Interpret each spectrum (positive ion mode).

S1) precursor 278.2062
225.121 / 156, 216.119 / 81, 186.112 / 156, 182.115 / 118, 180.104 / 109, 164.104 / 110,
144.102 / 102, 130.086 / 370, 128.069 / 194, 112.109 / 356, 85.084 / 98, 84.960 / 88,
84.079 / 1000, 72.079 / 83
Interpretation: Low-mass fragments fit 144.102 C7H14NO2+, 130.086 C6H12NO2+, 84.079 C5H10N+, 72.079 C4H10N+. No confident formula. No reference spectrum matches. Elutes at 0.2 min.

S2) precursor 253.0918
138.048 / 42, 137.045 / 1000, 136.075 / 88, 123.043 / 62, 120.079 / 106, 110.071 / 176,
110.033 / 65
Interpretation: [M+H]+ of C10H12N4O4, probably Deoxyinosine, O=c1[nH]cnc2c1ncn2C1CC(O)C(CO)O1. Class: Purine nucleosides. Elutes at 0.4 min.
Chance of each structure for C10H12N4O4 [M+H]+: Deoxyinosine, O=c1[nH]cnc2c1ncn2C1CC(O)C(CO)O1, p=0.73; other, p=0.27
Peaks: m/z 137.045 C5H5N4O+; m/z 136.075 C8H10NO+; m/z 123.043 C7H7O2+; m/z 120.079 C8H10N+; m/z 110.071 C5H8N3+; m/z 110.033 C4H4N3O+

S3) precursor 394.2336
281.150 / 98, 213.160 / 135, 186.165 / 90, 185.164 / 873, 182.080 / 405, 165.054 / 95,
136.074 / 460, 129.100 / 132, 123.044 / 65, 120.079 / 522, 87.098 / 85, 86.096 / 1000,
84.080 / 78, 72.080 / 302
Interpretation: [M+H]+ of C20H31N3O5; a weak lead is Leu-Val-Tyr, CC(C)CC(N)C(=O)NC(C(=O)NC(Cc1ccc(O)cc1)C(=O)O)C(C)C or something close to it. Class: Polypeptides. Elutes at 2.7 min.
Chance of each structure for C20H31N3O5 [M+H]+: Leu-Val-Tyr, CC(C)CC(N)C(=O)NC(C(=O)NC(Cc1ccc(O)cc1)C(=O)O)C(C)C, p=0.41; Ile-Val-Tyr, CCC(C)C(N)C(=O)NC(C(=O)NC(Cc1ccc(O)cc1)C(=O)O)C(C)C, p=0.12; other, p=0.47
Peaks: m/z 185.164 C10H21N2O+; m/z 182.080 C9H12NO3+; m/z 165.054 C9H9O3+; m/z 136.074 C8H10NO+; m/z 123.044 C7H7O2+; m/z 120.079 C8H10N+; m/z 86.096 C5H12N+; m/z 84.080 C5H10N+; m/z 72.080 C4H10N+

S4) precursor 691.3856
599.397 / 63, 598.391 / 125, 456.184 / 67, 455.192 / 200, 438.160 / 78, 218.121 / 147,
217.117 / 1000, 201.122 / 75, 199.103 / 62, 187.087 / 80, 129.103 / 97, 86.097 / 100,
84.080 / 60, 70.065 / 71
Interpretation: Low-mass fragments fit 84.080 C5H10N+, 70.065 C4H8N+. No confident formula. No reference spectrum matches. Elutes at 3.2 min.

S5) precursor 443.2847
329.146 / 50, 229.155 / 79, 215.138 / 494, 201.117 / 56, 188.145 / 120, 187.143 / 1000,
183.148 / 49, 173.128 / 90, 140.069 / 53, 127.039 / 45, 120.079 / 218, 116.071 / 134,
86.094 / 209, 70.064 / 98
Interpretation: Tentative composition C21H39N4O6+. Elutes at 3.3 min.
Peaks: m/z 215.138 C10H19N2O3+; m/z 187.143 C9H19N2O2+; m/z 183.148 C10H19N2O+; m/z 173.128 C8H17N2O2+; m/z 140.069 C7H10NO2+; m/z 120.079 C8H10N+; m/z 116.071 C5H10NO2+; m/z 70.064 C4H8N+

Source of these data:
Organism or sample type: Mus musculus
Mass spectrometer: maXis
Latitude and longitude as deposited: 34.15 N, 118.14 W
Treatment: DREADD stimulation
Method: C18 UHPLC maXis positive
Genotype: ChAT-Cre
Time: post-injection day 5
Material: fecal pellet
Extract: 50% methanol
Study: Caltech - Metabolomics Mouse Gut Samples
